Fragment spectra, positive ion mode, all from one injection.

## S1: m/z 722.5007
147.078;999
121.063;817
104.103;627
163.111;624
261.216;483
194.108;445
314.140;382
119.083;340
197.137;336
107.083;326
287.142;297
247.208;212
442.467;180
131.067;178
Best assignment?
Small ions: 163.111 C11H15O+. No formula scored well. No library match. Elutes at 563 s. Collision energy 55.

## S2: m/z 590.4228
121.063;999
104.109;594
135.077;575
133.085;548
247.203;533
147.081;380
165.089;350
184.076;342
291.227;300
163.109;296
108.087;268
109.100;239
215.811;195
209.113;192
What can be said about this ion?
Small ions: 133.085 C6H13O3+, 109.100 C8H13+. Commonly read as 133.085 (polyethylene glycol unit), though other structures fit. No formula scored well. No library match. Elutes at 538 s. Collision energy 45.

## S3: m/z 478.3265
124.999;999 C2H6O4P+
163.014;998 C5H8O4P+
166.063;402
478.323;379 C24H49NO6P+ (precursor)
419.244;218
109.100;170 C8H13+
175.101;145
181.025;117 C5H10O5P+
167.067;72
164.011;64 C4H7NO4P+
284.269;54
126.005;44
120.087;40
118.991;37
Annotation?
Ion formula C24H49NO6P+; adduct and structure open. Class: Glycerophospholipids. A better scan would help confirm this. Elutes at 550 s. Collision energy 35.8.

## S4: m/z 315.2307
109.065;999 C7H9O+
315.229;97 C21H31O2+ (precursor)
123.079;71 C8H11O+ loss of C13H20O
173.130;65
105.070;52 C8H9+
145.101;47 C11H13+ loss of C10H18O2
163.111;45 C11H15O+ loss of C10H16O
215.177;43
110.067;41
279.207;39
297.218;38
239.176;38
131.083;37
273.218;36
What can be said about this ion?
[M+H]+ of C21H30O2; a weak lead is progesterone, CC(=O)C1CCC2C3CCC4=CC(=O)CCC4(C)C3CCC12C or something close to it. Class: Steroids and steroid derivatives. A better scan would help confirm this. Elutes at 554 s. Collision energy 23.
Chance of each structure for C21H30O2 [M+H]+: progesterone, CC(=O)C1CCC2C3CCC4=CC(=O)CCC4(C)C3CCC12C, p=47%; CC(=O)C1CCC2C1CCC1(C)C2CCC2=CC(=O)CCC21C, p=14%; C=C1CCC(O)CC1=CC=C1CCCC2(C)C(C(C)=O)CCC12, p=9%; CC(C)C12CCC3C(CCC4=CC(=O)CCC43C)C1CCC2=O, p=5%; CC(=O)C1CCC2C3CCC4=CCC(=O)CC4(C)C3CCC12C, p=3%; none of these, p=22%

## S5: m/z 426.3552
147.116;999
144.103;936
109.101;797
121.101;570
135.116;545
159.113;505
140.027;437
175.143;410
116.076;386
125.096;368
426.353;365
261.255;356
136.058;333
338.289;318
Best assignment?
Ion formula probably C25H48NO4+. Elutes at 564 s. Collision energy 32.

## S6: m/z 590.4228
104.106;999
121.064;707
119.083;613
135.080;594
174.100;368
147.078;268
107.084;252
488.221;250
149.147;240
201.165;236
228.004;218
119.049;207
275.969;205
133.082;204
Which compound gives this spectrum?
Small ions: 135.080 C9H11O+, 121.064 C8H9O+, 104.106 C5H14NO+. Commonly read as 104.106 (choline), though other structures fit. No formula scored well. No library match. Elutes at 548 s. Collision energy 45.

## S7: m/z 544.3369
184.072;999 C5H15NO4P+
104.106;684 C5H14NO+
124.999;316 C2H6O4P+
166.062;74 C5H13NO3P+
131.084;38
146.984;31
460.253;19
176.988;19
119.086;17
109.060;17
175.110;16
163.146;15
483.238;14
225.790;13
Identity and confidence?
Probably LPC 20:4, C28H50NO7P, as [M+H]+. Elutes at 544 s. Collision energy 41.

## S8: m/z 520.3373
104.107;999 C5H14NO+
184.073;847 C5H15NO4P+
125.000;130 C2H6O4P+
146.980;101
313.274;62
166.061;55 C5H13NO3P+
459.245;48
415.217;40
123.117;37
185.074;22
107.084;22
314.288;21
337.270;17
105.110;15
Which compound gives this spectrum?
Ion C26H51NO7P+, likely [M+H]+ of C26H50NO7P; structure open. Class: Glycerophospholipids. Elutes at 547 s. Collision energy 39.

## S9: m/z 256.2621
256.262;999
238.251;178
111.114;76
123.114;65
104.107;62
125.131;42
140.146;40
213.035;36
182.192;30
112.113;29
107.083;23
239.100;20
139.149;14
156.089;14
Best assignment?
Ion formula C16H34NO+; adduct and structure open. Possibly formed in the source. Elutes at 563 s. Collision energy 18.

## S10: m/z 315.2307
109.064;999 C7H9O+
315.230;131 C21H31O2+ (precursor)
123.079;95 C8H11O+ loss of C13H20O
159.116;60 C12H15+ loss of C9H16O2
131.083;55
121.099;51
133.100;44 C10H13+ loss of C11H18O2
297.219;40 C21H29O+ loss of H2O
241.156;38
110.067;37
255.209;36
253.192;28
177.126;25
145.099;25
What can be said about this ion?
Tentatively progesterone, CC(=O)C1CCC2C3CCC4=CC(=O)CCC4(C)C3CCC12C (C21H30O2, [M+H]+). Class: Steroids and steroid derivatives. Elutes at 563 s. Collision energy 23.
Chance of each structure for C21H30O2 [M+H]+: progesterone, CC(=O)C1CCC2C3CCC4=CC(=O)CCC4(C)C3CCC12C, p=58%; C=C1CCC(O)CC1=CC=C1CCCC2(C)C(C(C)=O)CCC12, p=8%; CC(=O)C1CCC2C1CCC1(C)C2CCC2=CC(=O)CCC21C, p=7%; CC(C)C12CCC3C(CCC4=CC(=O)CCC43C)C1CCC2=O, p=4%; none of these, p=23%

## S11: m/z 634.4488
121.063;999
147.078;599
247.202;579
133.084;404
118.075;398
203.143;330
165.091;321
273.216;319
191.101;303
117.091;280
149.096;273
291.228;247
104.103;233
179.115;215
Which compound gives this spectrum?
Ion formula probably C33H64NO10+. A better scan would help confirm this. Much of the strong signal is not assigned to this ion. Elutes at 550 s. Collision energy 48.

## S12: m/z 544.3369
184.073;999 C5H15NO4P+
104.107;716 C5H14NO+
125.000;237 C2H6O4P+
105.111;58
166.061;26
181.026;24
159.115;24
117.069;22
185.077;22
121.101;14
147.114;11
Identity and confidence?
Probably LPC 20:4, C28H50NO7P, as [M+H]+. Elutes at 534 s. Collision energy 41.

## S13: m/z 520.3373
184.073;999 C5H15NO4P+
104.106;924 C5H14NO+
124.999;296 C2H6O4P+
146.981;83
166.061;67 C5H13NO3P+
185.077;66
313.271;48 C19H37O3+
125.997;37
105.110;22
137.130;20
199.035;20
110.110;19
181.022;17
258.107;15
Annotation?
Ion C26H51NO7P+, likely [M+H]+ of C26H50NO7P; structure open. Elutes at 538 s. Collision energy 39.

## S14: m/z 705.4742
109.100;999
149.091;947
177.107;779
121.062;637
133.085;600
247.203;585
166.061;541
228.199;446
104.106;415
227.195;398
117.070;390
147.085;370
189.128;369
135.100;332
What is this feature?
Ion formula probably C37H69O12+. Another ion of the same compound would help confirm this. Much of the strong signal is not assigned to this ion. Elutes at 555 s. Collision energy 54.

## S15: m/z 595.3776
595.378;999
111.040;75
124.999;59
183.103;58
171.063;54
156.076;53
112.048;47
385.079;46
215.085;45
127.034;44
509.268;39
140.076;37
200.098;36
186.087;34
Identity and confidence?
No formula scored well. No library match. Elutes at 541 s. Collision energy 45.

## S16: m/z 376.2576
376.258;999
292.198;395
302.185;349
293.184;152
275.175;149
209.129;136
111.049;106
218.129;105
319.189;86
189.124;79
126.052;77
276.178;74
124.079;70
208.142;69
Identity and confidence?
Ion formula C21H34N3O3+; adduct and structure open. A better scan would help confirm this. Elutes at 551 s. Collision energy 28.

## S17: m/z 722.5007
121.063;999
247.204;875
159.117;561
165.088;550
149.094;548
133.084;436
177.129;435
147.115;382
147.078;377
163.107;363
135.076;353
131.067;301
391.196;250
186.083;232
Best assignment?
Ion formula probably C37H72NO12+. A better scan would help confirm this. Much of the strong signal is not assigned to this ion. Elutes at 554 s. Collision energy 55.

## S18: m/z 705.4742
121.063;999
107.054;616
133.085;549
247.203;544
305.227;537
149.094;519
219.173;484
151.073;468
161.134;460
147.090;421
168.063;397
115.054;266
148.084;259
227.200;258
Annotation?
Small ions: 133.085 C6H13O3+, 115.054 C9H7+. Commonly read as 133.085 (polyethylene glycol unit), though other structures fit. No formula scored well. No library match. Elutes at 564 s. Collision energy 54.

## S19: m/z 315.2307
109.064;999 C7H9O+
123.080;132 C8H11O+ loss of C13H20O
315.232;100 C21H31O2+ (precursor)
177.126;93 C12H17O+ loss of C9H14O
119.084;77
187.142;75
109.102;67
159.115;54 C12H15+ loss of C9H16O2
129.069;44 C10H9+ loss of C11H22O2
297.220;43 C21H29O+ loss of H2O
121.100;37
133.100;37
255.210;36
110.068;35
What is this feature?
Tentatively progesterone, CC(=O)C1CCC2C3CCC4=CC(=O)CCC4(C)C3CCC12C (C21H30O2, [M+H]+). Class: Steroids and steroid derivatives. Elutes at 534 s. Collision energy 23.
Chance of each structure for C21H30O2 [M+H]+: progesterone, CC(=O)C1CCC2C3CCC4=CC(=O)CCC4(C)C3CCC12C, p=57%; C=C1CCC(O)CC1=CC=C1CCCC2(C)C(C(C)=O)CCC12, p=8%; CC(=O)C1CCC2C1CCC1(C)C2CCC2=CC(=O)CCC21C, p=7%; CC(C)C12CCC3C(CCC4=CC(=O)CCC43C)C1CCC2=O, p=4%; none of these, p=24%

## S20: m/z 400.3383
109.064;999 C7H9O+
147.117;582 C11H15+
187.146;490
135.116;457 C10H15+
159.115;415 C12H15+
121.097;399
107.086;300 C8H11+
157.101;289 C12H13+
133.100;285 C10H13+
173.130;269
269.189;259
119.084;256
177.125;243
296.293;232 C19H38NO+ loss of C4H8O3
What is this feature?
Ion formula probably C23H46NO4+. A better scan would help confirm this. Elutes at 535 s. Collision energy 30.

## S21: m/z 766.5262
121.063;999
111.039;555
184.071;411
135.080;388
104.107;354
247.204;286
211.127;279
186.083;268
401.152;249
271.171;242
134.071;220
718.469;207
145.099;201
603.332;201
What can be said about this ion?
Small ions: 135.080 C9H11O+, 104.107 C5H14NO+. Commonly read as 104.107 (choline), though other structures fit. No formula scored well. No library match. Elutes at 564 s. Collision energy 59.

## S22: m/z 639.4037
639.403;999 C33H60NaO10+ (precursor)
171.061;163 C6H12NaO4+
155.065;98
133.084;84
104.106;76
257.133;66
142.057;61
199.093;60 C8H16NaO4+
143.084;54 C11H11+
259.110;51 C19H15O+
186.082;50
111.044;48 C6H7O2+
105.068;46
133.041;45
Best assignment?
[M+Na]+ of C33H60O10; a weak lead is Nonoxynol-9, CCCCCCCCCc1ccc(OCCOCCOCCOCCOCCOCCOCCOCCOCCO)cc1 or something close to it. Another ion of the same compound would help confirm this. Elutes at 552 s. Collision energy 49.

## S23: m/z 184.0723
184.072;999 C5H15NO4P+ (precursor)
124.999;456 C2H6O4P+ loss of C3H9N
166.061;80
105.036;23
170.106;18
149.129;15
156.046;10
Annotation?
Ion formula C5H15NO4P+; adduct and structure open. A better scan would help confirm this. Elutes at 554 s. Collision energy 12.

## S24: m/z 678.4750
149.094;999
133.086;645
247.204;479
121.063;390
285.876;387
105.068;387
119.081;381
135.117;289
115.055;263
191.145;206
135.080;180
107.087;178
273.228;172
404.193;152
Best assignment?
Small ions: 135.117 C10H15+, 135.080 C9H11O+. No formula scored well. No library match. Elutes at 557 s. Collision energy 52.

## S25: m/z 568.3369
184.072;999 C5H15NO4P+
104.106;851 C5H14NO+
124.999;263 C2H6O4P+
166.061;104 C5H13NO3P+
258.107;46
105.068;44
126.001;44
145.103;44
117.069;40 C9H9+
146.980;39
131.083;32
106.071;31
183.939;21
205.118;20
Which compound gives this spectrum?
Ion C30H51NO7P+, likely [M+H]+ of C30H50NO7P; structure open. Elutes at 541 s. Collision energy 43.

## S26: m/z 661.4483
133.084;999 C6H13O3+
121.064;850 C8H9O+
147.079;536 C10H11O+
149.095;508 C10H13O+
191.102;494
104.106;398
117.091;363 C6H13O2+
175.111;357 C12H15O+
201.163;300 C15H21+
135.076;287
165.087;275
149.129;258
203.006;226
131.084;205 C10H11+
What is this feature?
Ion formula probably C35H65O11+. Elutes at 554 s. Collision energy 50.
Chance of each structure for C35H64O11 [M+H]+: CCCCCCCCCc1ccc(OCCOCCOCCOCCOCCOCCOCCOCCOCCOCCO)cc1, p=14%; CCCCCCCCCc1ccccc1OCCOCCOCCOCCOCCOCCOCCOCCOCCOCCO, p=7%; CC(C)CC(C)CC(C)c1ccc(OCCOCCOCCOCCOCCOCCOCCOCCOCCOCCO)cc1, p=5%; CCC(C)CCC(CC)c1ccc(OCCOCCOCCOCCOCCOCCOCCOCCOCCOCCO)cc1, p=4%; CCC(C)C(CC)C(C)c1ccccc1OCCOCCOCCOCCOCCOCCOCCOCCOCCOCCO, p=3%; none of these, p=67%

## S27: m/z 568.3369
184.071;999 C5H15NO4P+
104.106;838 C5H14NO+
124.999;274 C2H6O4P+
166.069;37
119.083;35
146.976;30
105.108;29
173.135;24
266.096;18
185.074;17
163.009;16
304.189;16
566.396;15
217.162;12
Identity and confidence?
Ion C30H51NO7P+, likely [M+H]+ of C30H50NO7P; structure open. Elutes at 550 s. Collision energy 43.

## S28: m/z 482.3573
104.107;999 C5H14NO+
124.999;429 C2H6O4P+
184.072;310 C5H15NO4P+
166.061;166 C5H13NO3P+
181.023;43
240.095;28
126.002;22
480.337;15
224.098;14
201.182;12
341.300;11
Identity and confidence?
Probably LPC O-16:0, C24H52NO6P, as [M+H]+. Elutes at 557 s. Collision energy 36.

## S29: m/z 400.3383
109.064;999 C7H9O+
255.207;487
133.100;374 C10H13+
109.101;329 C8H13+
107.084;316 C8H11+
144.101;284 C7H14NO2+
119.085;261 C9H11+
105.069;245 C8H9+
159.115;243 C12H15+
161.131;227 C12H17+
400.337;172 C23H46NO4+ (precursor)
121.101;171 C9H13+
123.079;157 C8H11O+
256.215;153
Which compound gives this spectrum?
Ion formula probably C23H46NO4+. A better scan would help confirm this. Elutes at 545 s. Collision energy 30.

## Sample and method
Organism or sample type: Homo sapiens
MS platform: Agilent 6550 QTOF
Method: RPLC positive mode
Clinical group: unexplained infertility
Material: follicular fluid
This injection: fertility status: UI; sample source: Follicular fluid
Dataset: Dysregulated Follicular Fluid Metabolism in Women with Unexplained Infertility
